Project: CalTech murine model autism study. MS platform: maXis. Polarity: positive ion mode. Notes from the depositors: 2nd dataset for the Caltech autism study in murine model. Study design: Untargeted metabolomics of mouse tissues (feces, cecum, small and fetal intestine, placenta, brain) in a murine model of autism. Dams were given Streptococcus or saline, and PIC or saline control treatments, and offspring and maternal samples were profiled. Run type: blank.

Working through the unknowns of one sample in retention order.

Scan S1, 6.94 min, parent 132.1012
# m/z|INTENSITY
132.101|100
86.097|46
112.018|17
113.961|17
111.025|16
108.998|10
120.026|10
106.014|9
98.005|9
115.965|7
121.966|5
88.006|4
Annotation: [M+H]+ of C6H13NO2; a weak lead is Leucine, CC(C)CC(N)C(=O)O or something close to it.

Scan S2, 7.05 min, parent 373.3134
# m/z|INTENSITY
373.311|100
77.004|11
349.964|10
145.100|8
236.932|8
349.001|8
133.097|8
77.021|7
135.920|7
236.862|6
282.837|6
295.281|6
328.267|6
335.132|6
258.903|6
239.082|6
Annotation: Best ion formula, uncertain: C21H42NO4+. The selected precursor is its M+1 isotope peak.

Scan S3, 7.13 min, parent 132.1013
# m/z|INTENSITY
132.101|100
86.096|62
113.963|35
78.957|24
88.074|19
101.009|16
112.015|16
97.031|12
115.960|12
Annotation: Ion C6H14NO2+, likely [M+H]+ of C6H13NO2; structure open.
